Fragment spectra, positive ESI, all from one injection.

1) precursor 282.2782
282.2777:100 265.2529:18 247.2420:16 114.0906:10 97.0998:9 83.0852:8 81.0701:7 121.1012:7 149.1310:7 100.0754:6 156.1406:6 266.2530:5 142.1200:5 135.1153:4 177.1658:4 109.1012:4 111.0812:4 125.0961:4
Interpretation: Tentatively the lipid FA 18:1 amide (C18H35NO, [M+H]+). Estimated probability 0.51. Elutes at 5.9 min.

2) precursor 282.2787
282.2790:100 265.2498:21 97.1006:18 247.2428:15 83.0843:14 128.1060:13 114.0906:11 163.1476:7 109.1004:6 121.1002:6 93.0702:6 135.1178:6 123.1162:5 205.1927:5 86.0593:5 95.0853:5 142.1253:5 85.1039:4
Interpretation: Composition C18H36NO+; not identified further. Estimated probability 0.99. Elutes at 5.9 min.

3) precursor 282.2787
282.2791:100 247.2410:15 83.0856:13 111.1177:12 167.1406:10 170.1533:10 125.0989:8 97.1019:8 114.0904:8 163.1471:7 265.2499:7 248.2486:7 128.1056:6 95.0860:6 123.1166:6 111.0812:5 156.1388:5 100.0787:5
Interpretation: Tentatively the lipid FA 18:1 amide (C18H35NO, [M+H]+). Elutes at 5.9 min.

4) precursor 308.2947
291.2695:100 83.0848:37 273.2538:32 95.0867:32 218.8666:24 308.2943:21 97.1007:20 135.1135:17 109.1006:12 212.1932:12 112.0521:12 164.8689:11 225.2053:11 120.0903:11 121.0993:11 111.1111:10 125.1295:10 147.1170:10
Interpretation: Main product ions: 291.2695 C20H35O+, 147.1170 C11H15+, 109.1006 C8H13+, 97.1007 C7H13+, 83.0848 C6H11+. Composition C20H38NO+; not identified further. Elutes at 6.1 min.

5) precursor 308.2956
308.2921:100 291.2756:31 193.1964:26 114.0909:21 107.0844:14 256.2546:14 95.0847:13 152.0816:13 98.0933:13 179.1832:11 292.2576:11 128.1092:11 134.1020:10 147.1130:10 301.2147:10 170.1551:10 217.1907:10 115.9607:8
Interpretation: Composition C20H38NO+; not identified further. This scan alone may not settle the call. Elutes at 6.1 min.

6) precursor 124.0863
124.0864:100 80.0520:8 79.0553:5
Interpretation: Tentative composition C6H10N3+. This scan alone may not settle the call. Elutes at 6.3 min.

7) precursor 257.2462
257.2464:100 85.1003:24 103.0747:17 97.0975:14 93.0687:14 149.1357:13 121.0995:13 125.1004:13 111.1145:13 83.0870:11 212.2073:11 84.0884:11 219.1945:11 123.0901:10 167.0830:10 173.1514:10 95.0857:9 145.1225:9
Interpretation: Composition C16H33O2+; not identified further. Elutes at 6.5 min.

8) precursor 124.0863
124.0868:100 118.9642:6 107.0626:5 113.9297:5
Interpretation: Composition C6H10N3+; not identified further. This scan alone may not settle the call. Elutes at 6.5 min.

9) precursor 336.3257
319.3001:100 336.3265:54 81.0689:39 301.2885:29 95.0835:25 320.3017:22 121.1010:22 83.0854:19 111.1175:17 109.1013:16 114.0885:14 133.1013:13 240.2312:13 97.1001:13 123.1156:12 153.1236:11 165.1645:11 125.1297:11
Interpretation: Tentatively the lipid FA 22:2 amide (C22H41NO, [M+H]+). Estimated probability 0.74. Elutes at 6.8 min.

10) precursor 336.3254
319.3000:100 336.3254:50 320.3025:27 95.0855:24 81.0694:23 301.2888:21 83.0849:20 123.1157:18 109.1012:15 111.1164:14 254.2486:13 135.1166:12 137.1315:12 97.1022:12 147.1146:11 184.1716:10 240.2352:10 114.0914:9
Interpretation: Tentatively the lipid FA 22:2 amide (C22H41NO, [M+H]+). Estimated probability 0.76. Elutes at 6.8 min.

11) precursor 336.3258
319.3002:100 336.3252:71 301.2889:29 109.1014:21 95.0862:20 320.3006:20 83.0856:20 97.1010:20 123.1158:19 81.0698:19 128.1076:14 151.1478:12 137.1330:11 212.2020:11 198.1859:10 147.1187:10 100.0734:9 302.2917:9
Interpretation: Tentatively the lipid FA 22:2 amide (C22H41NO, [M+H]+). Estimated probability 0.60. Elutes at 6.8 min.

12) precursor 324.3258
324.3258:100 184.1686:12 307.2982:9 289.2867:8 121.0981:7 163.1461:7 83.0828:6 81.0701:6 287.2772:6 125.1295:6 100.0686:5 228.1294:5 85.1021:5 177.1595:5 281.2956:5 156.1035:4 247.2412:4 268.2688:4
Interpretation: Tentatively the lipid FA 21:1 amide (C21H41NO, [M+H]+). Elutes at 7.0 min.

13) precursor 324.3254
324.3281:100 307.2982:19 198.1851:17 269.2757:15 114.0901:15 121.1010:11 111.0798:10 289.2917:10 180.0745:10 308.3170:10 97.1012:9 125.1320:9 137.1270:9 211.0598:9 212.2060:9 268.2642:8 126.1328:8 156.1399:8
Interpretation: Assigned ions: 307.2982 C21H39O+, 198.1851 C12H24NO+, 121.1010 C9H13+, 111.0798 C7H11O+. Tentatively the lipid FA 21:1 amide (C21H41NO, [M+H]+). Elutes at 7.0 min.

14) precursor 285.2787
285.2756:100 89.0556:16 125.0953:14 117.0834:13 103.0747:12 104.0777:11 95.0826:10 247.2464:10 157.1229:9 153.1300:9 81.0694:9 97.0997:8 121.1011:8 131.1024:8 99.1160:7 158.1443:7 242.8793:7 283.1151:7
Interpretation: Unknown. Elutes at 7.2 min.

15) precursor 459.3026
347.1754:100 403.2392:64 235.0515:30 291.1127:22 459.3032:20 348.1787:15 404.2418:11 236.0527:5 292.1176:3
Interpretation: Ion C28H44O3P+, likely [M+H]+ of C28H43O3P; structure open. Likely class: Benzene and substituted derivatives. Estimated probability 0.88. Elutes at 7.3 min.
Structure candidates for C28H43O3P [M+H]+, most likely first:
  0.49 bis(2,4-ditert-butylphenyl) hydrogen phosphite, CC(C)(C)c1ccc(OP(O)Oc2ccc(C(C)(C)C)cc2C(C)(C)C)c(C(C)(C)C)c1
  0.03 bis(3,5-ditert-butylphenyl) hydrogen phosphite, CC(C)(C)c1cc(OP(O)Oc2cc(C(C)(C)C)cc(C(C)(C)C)c2)cc(C(C)(C)C)c1
  0.03 bis(3,4-ditert-butylphenyl) hydrogen phosphite, CC(C)(C)c1ccc(OP(O)Oc2ccc(C(C)(C)C)c(C(C)(C)C)c2)cc1C(C)(C)C
  0.45 other

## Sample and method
MS platform: maXis
Sample metadata: run type: blank
Data set: AMG 500 09202016
Tags: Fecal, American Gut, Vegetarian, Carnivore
